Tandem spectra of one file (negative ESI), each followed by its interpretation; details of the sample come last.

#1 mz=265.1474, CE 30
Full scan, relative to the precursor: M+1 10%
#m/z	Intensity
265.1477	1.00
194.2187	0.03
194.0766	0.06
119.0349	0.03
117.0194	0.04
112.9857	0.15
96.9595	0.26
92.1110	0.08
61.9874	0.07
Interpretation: Low-mass fragments fit 119.0349 C4H7O4-. Retention time: 943 s.

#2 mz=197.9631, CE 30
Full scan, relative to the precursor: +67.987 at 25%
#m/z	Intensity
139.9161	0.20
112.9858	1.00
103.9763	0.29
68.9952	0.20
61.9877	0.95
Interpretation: Likely salt cluster ion: C2H2NO7Na2-. Estimated probability 0.94. Retention time: 945 s.

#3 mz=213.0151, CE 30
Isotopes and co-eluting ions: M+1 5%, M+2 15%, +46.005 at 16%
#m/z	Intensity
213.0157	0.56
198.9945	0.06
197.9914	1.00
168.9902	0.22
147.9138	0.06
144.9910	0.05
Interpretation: Unknown. Retention time: 946 s.

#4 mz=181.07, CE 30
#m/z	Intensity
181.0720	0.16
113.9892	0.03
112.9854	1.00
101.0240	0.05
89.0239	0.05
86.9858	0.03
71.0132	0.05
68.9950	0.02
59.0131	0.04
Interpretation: Low-mass fragments fit 89.0239 C3H5O3-. The spectrum may be mixed. Retention time: 946 s.

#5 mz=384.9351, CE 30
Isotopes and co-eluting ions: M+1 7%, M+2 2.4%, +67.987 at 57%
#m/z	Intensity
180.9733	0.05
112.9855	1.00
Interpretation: Likely salt cluster ion: C6O6F9Na2-. Estimated probability 0.96. Retention time: 946 s.

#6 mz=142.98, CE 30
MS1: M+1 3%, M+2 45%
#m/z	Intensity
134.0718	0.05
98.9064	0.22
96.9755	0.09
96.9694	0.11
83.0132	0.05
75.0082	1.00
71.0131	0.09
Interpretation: Low-mass fragments fit 83.0132 C4H3O2-. Retention time: 947 s.

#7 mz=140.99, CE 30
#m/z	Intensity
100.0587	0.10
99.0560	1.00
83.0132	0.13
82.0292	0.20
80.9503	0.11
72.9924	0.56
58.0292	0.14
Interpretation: Not annotated. Retention time: 948 s.

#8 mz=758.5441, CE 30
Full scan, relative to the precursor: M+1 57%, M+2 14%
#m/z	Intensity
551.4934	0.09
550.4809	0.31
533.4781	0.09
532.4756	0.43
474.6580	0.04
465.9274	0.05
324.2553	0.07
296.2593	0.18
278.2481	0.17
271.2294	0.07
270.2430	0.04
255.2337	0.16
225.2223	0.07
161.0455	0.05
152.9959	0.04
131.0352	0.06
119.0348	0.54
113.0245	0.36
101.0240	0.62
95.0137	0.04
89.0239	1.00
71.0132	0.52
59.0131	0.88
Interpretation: Low-mass fragments fit 161.0455 C6H9O5-, 131.0352 C5H7O4-, 119.0348 C4H7O4-, 113.0245 C5H5O3-, 101.0240 C4H5O3-, 89.0239 C3H5O3-. Possible markers: 113.0245 (hexuronic acid or hexose fragment), 89.0239 (lactate). Retention time: 949 s.

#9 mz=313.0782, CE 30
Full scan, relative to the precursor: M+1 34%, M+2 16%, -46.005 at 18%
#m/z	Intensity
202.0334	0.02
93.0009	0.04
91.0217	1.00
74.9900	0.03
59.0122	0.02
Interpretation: No annotation. Retention time: 951 s.

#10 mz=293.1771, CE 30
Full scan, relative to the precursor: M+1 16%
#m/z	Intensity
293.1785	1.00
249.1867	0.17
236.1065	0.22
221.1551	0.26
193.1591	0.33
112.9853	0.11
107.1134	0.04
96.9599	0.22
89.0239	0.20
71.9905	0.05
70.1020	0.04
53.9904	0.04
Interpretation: Low-mass fragments fit 89.0239 C3H5O3-. Possible markers: 89.0239 (lactate). Retention time: 953 s.

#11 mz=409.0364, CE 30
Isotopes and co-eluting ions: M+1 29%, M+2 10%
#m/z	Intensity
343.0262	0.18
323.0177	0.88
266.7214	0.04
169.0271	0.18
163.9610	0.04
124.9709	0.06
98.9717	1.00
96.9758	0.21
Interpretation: Unknown. Retention time: 953 s.

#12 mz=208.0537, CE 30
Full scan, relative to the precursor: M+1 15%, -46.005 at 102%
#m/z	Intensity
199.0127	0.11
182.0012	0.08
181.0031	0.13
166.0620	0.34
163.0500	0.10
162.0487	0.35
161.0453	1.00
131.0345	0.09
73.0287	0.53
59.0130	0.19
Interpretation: Low-mass fragments fit 131.0345 C5H7O4-. Retention time: 954 s.

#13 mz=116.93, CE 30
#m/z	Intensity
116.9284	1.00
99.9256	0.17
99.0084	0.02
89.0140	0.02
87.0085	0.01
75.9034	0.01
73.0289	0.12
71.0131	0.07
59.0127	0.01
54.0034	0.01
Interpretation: Unknown. Retention time: 959 s.

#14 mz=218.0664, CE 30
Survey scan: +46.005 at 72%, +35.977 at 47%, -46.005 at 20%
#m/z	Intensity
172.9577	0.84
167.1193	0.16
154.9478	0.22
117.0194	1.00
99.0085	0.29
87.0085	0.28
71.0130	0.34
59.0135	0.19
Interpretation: Low-mass fragments fit 117.0194 C4H5O4-, 99.0085 C4H3O3-, 87.0085 C3H3O3-, 59.0135 C2H3O2-. Retention time: 961 s.

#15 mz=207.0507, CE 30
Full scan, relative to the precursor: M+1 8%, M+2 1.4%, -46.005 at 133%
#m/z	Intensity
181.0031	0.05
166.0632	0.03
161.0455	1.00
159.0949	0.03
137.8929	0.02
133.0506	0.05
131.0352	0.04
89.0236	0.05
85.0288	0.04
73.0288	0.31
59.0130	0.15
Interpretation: Low-mass fragments fit 161.0455 C6H9O5-. Possible markers: 161.0455 (hexose fragment). Retention time: 965 s.

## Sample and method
Organism: Zea mays
Acquired on: Thermo Q Exactive Orbitrap
This injection: material: Maize kernel; treatment: control temperature (normal day / normal night); time: 16 days after pollination; method: negative mode; chromatography: Reversed phase; ACE Excel 2 C18-PFP (100 x 2.1mm, 2um)
Project: 2014 Biotron Experiment Metabolites
